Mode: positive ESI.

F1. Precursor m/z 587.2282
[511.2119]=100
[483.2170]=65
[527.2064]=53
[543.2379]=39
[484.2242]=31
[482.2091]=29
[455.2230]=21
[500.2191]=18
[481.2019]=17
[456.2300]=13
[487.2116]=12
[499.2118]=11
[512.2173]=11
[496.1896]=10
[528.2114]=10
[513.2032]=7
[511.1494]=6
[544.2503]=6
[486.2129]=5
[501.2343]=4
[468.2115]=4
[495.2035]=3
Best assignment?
Ion formula probably C35H31N4O5+. A better scan would help confirm this. Retention time: 21.3 min.
Fragment ions: 455.2230 = C31H27N4+; 456.2300 = C31H28N4+•; 481.2019 = C32H25N4O+; 484.2242 = C32H28N4O+•; 487.2116 = C31H27N4O2+; 496.1896 = C34H26NO3+ (CH5N3O2 lost); 499.2118 = C32H27N4O2+ (C3H4O3 lost); 500.2191 = C32H28N4O2+•; 511.2119 = C33H27N4O2+ (C2H4O3 lost); 527.2064 = C33H27N4O3+ (C2H4O2 lost); 543.2379 = C34H31N4O3+ (CO2 lost)
Structure candidates for C35H30N4O5 [M+H]+, most likely first: C=CC1=C(C)c2cc3[nH]c(c(C=CC(=O)O)c3C)c3c4nc(cc5[nH]c(cc1n2)c(C)c5C=C)C(C)=C4C(=O)C3C(=O)OC, p=0.27; something else, p=0.73

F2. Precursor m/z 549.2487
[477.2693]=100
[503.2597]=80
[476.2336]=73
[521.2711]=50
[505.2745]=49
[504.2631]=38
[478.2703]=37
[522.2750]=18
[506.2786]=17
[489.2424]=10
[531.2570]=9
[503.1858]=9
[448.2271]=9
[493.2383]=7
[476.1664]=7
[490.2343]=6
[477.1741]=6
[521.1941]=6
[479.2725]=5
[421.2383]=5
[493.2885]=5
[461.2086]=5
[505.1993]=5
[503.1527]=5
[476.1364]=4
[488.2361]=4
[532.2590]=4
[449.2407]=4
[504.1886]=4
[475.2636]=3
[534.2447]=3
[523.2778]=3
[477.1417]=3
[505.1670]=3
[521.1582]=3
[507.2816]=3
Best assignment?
Ion formula probably C33H33N4O4+. A better scan would help confirm this. Retention time: 21.4 min.

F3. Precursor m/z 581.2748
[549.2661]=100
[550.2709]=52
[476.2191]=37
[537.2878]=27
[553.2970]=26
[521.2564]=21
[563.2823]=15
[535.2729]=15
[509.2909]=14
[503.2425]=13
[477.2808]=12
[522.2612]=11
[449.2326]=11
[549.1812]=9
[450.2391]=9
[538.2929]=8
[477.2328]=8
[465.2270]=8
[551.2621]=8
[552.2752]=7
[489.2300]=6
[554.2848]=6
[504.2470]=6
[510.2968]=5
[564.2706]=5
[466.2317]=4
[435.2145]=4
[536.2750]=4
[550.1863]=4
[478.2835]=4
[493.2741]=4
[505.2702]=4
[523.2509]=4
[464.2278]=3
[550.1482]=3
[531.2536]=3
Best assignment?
Ion formula probably C34H37N4O5+. A better scan would help confirm this. Retention time: 21.4 min.

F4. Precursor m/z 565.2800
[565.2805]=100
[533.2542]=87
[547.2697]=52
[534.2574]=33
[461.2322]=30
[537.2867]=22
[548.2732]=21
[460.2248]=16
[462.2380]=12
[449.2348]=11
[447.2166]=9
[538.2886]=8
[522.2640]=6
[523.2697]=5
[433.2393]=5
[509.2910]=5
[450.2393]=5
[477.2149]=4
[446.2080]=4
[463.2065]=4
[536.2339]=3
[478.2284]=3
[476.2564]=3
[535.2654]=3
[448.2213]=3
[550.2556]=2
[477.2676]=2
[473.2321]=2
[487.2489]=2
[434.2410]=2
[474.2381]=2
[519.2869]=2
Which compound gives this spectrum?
Ion C34H37N4O4+, likely [M+H]+ of C34H36N4O4; structure open. Class: Tetrapyrroles and derivatives. Retention time: 21.4 min.
Fragment ions: 446.2080 = C26H28N3O4+; 447.2166 = C29H27N4O+; 449.2348 = C31H31NO2+•; 460.2248 = C30H28N4O+•; 461.2322 = C30H29N4O+; 509.2910 = C32H37N4O2+ (C2O2 lost); 523.2697 = C32H35N4O3+ (C2H2O lost); 533.2542 = C33H33N4O3+ (CH4O lost); 537.2867 = C33H37N4O3+ (CO lost); 547.2697 = C34H35N4O3+ (H2O lost); 565.2805 = precursor
Structure candidates for C34H36N4O4 [M+H]+, most likely first: C=Cc1c(C)c2cc3nc(c4c5nc(cc6[nH]c(cc1[nH]2)c(C)c6CC)C(C)=C5COC4=O)C(CCC(=O)OC)C3C, p=0.16; C=Cc1c2[nH]c(c1C)C=C1NC(=C3c4[nH]c(c(C)c4C(=O)C3C(=O)OC)C=c3[nH]c(c(C=O)c3CC)=C2)C(CC)C1C, p=0.06; C=Cc1c2[nH]c(c1C)C=C1NC(=C3c4[nH]c(c(C)c4C(=O)C3C=O)C=c3[nH]c(c(C)c3CC)=C2)C(CCC(=O)O)C1C, p=0.06; something else, p=0.72

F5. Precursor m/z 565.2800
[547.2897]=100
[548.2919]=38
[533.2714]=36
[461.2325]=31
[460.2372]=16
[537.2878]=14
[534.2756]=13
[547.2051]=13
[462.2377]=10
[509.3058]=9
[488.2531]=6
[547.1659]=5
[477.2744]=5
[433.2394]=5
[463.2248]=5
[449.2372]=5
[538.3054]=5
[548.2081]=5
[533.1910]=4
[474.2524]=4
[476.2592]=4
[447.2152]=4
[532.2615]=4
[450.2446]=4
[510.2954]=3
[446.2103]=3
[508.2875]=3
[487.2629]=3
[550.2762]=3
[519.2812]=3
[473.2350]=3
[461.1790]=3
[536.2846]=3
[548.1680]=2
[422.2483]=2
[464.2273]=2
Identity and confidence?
Ion formula probably C34H37N4O4+. Retention time: 21.5 min.

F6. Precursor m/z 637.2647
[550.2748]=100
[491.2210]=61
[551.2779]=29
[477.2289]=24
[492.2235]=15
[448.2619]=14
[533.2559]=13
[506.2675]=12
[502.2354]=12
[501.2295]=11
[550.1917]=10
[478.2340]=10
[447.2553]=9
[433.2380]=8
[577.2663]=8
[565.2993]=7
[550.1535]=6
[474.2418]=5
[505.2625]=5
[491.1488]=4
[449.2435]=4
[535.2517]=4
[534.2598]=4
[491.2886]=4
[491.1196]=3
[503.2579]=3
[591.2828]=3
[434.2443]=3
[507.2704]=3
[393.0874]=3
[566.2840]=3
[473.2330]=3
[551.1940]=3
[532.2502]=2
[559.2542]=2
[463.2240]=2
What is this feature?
Ion formula probably C36H37N4O7+. This ion alone may not settle the call. Retention time: 21.5 min.
Fragment ions: 474.2418 = C33H32NO2+; 477.2289 = C30H29N4O2+; 491.1488 = C31H23O6+; 506.2675 = C34H36NO3+; 533.2559 = C35H35NO4+•

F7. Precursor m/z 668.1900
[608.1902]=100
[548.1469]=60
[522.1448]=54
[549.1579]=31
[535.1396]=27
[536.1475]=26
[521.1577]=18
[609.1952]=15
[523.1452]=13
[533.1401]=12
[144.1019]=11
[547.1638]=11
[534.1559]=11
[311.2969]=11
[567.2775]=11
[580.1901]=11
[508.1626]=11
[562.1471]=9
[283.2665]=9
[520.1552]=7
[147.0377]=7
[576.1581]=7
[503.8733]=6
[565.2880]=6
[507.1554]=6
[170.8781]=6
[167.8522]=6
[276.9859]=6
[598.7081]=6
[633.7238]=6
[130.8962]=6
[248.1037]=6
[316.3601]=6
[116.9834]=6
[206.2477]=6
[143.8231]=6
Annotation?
Mass differences fit C5H8O4 to 536.1475. Small ions: 144.1019 C7H14NO2+. Tentative formulas, best first: C32H34N3O11S+ (85% of fragment height). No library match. Retention time: 21.7 min.

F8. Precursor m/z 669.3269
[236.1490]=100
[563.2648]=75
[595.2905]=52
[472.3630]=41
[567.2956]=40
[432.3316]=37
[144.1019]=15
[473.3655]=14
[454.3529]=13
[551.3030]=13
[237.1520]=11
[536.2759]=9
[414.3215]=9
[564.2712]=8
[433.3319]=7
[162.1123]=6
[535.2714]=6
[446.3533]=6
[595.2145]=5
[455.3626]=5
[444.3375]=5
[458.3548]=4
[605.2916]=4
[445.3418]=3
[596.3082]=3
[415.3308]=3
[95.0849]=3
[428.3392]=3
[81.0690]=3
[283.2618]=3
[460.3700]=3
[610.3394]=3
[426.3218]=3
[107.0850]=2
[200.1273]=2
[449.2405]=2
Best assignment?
Ion C38H45N4O7+, likely [M+H]+ of C38H44N4O7; structure open. Class: Tetrapyrroles and derivatives. A better scan would help confirm this. Retention time: 22.0 min.
Fragment ions: 144.1019 = C7H14NO2+; 162.1123 = C7H16NO3+; 236.1490 = C10H22NO5+; 536.2759 = C30H38N3O6+; 551.3030 = C36H41NO4+•; 563.2648 = C34H35N4O4+; 564.2712 = C31H38N3O7+; 567.2956 = C34H39N4O4+; 595.2905 = C35H39N4O5+ (C3H6O2 lost)
Structure candidates for C38H44N4O7 [M+H]+, most likely first: CCc1c(C)c2[nH]c1=Cc1[nH]c3c(c1C)C(=O)C(C)(C(=O)OC)C3=C1NC(=Cc3[nH]c(c(CC(=O)OC)c3C)C=2)C(C)C1CCC(=O)OC, p=0.19; something else, p=0.81

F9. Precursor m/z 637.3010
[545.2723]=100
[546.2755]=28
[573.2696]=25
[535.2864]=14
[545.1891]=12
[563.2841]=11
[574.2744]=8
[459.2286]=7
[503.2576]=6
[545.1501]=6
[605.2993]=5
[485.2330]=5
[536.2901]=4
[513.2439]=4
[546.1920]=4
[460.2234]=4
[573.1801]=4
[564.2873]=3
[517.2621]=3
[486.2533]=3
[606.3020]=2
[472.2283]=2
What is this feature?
Ion formula probably C37H41N4O6+. A better scan would help confirm this. Retention time: 22.0 min.

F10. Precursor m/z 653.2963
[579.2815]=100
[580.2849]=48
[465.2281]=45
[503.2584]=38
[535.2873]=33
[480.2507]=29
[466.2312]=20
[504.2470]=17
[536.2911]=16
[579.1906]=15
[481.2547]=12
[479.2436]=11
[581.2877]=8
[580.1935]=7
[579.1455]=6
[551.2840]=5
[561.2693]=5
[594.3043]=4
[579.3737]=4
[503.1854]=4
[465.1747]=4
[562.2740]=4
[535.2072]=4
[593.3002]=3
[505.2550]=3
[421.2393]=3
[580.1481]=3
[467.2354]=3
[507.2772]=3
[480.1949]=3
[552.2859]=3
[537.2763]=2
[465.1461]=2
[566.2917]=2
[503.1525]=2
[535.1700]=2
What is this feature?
Ion formula probably C37H41N4O7+. A better scan would help confirm this. Retention time: 22.1 min.

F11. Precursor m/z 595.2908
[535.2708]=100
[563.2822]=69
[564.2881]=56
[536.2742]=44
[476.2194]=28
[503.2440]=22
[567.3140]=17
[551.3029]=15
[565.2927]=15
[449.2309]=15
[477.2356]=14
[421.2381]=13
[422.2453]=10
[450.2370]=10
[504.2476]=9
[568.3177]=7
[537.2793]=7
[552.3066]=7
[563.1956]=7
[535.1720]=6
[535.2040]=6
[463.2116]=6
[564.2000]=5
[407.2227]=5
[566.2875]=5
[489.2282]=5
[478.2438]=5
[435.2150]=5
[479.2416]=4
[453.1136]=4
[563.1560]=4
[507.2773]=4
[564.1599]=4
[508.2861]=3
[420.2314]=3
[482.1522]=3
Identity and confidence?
Ion formula probably C35H39N4O5+. Retention time: 22.1 min.

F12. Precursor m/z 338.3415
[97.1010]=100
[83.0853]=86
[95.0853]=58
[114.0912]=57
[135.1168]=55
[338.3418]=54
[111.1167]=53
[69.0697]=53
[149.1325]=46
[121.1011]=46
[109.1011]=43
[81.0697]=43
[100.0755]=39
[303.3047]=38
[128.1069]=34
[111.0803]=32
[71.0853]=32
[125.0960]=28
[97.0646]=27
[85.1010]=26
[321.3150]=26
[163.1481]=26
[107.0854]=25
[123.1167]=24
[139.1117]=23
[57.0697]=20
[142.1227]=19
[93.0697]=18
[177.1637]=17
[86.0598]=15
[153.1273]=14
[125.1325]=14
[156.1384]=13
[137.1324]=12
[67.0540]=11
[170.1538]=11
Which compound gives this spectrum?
Ion C22H44NO+, likely [M+H]+ of C22H43NO; structure open. Class: Fatty Acyls. Retention time: 22.1 min.
Fragment ions: 57.0697 = C4H9+; 67.0540 = C5H7+; 69.0697 = C5H9+; 71.0853 = C5H11+; 81.0697 = C6H9+; 83.0853 = C6H11+; 85.1010 = C6H13+; 86.0598 = C4H8NO+; 93.0697 = C7H9+; 95.0853 = C7H11+; 97.0646 = C6H9O+; 97.1010 = C7H13+; 100.0755 = C5H10NO+; 107.0854 = C8H11+; 109.1011 = C8H13+; 111.0803 = C7H11O+; 111.1167 = C8H15+; 114.0912 = C6H12NO+; 121.1011 = C9H13+; 123.1167 = C9H15+; 125.0960 = C8H13O+; 125.1325 = C9H17+; 128.1069 = C7H14NO+; 135.1168 = C10H15+; 137.1324 = C10H17+; 139.1117 = C9H15O+; 142.1227 = C8H16NO+; 149.1325 = C11H17+; 153.1273 = C10H17O+; 156.1384 = C9H18NO+; 163.1481 = C12H19+; 170.1538 = C10H20NO+; 177.1637 = C13H21+; 303.3047 = C22H39+ (H2O + NH3 lost); 321.3150 = C22H41O+ (NH3 lost); 338.3418 = precursor

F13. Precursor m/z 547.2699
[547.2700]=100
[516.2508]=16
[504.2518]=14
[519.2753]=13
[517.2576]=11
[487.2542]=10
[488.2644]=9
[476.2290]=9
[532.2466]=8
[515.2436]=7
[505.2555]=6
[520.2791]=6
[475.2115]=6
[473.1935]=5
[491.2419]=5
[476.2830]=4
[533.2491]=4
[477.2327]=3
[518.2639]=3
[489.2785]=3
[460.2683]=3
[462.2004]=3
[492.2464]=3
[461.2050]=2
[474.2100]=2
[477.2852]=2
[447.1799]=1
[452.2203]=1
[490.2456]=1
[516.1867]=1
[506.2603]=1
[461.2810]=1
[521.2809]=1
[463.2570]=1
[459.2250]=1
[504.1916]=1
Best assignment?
Ion formula probably C34H35N4O3+. Retention time: 22.2 min.

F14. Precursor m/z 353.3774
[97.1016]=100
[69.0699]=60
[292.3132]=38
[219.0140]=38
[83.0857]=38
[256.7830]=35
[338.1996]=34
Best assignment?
Tentatively the lipid FOH 24:1 (C24H48O, [M+H]+). Retention time: 22.4 min.
Fragment ions: 69.0699 = C5H9+; 83.0857 = C6H11+; 97.1016 = C7H13+

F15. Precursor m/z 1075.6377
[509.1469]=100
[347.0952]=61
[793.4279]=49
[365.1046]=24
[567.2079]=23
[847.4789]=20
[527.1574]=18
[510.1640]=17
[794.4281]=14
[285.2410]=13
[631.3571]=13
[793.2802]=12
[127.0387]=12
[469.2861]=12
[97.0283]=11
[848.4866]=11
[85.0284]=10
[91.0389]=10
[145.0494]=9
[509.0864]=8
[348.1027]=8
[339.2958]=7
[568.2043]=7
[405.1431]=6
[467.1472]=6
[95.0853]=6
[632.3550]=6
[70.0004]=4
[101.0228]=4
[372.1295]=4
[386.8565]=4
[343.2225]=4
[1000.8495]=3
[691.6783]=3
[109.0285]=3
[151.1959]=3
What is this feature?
Small ions: 145.0494 C6H9O4+, 127.0387 C6H7O3+, 97.0283 C5H5O2+, 95.0853 C7H11+, 91.0389 C3H7O3+, 85.0284 C4H5O2+. No confident formula. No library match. Retention time: 22.5 min.

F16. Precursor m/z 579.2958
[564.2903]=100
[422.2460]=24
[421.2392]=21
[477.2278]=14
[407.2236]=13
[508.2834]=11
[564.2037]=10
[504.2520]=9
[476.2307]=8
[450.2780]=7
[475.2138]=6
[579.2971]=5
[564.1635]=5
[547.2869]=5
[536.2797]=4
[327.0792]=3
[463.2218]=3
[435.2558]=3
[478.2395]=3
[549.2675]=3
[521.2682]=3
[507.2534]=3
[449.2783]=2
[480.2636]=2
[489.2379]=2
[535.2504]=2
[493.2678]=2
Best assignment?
The ion is C35H39N4O4+. A better scan would help confirm this. Retention time: 22.5 min.

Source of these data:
Source given for the study: environmental samples
Mass spectrometer: Q Exactive
Preparation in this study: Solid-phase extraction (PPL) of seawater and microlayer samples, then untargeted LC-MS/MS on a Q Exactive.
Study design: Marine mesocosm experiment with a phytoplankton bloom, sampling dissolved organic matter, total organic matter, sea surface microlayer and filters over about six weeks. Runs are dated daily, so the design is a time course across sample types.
Sample metadata: extract: solid-phase extraction (PPL); material: total organic matter; setting: seaspray mesocosm
Title: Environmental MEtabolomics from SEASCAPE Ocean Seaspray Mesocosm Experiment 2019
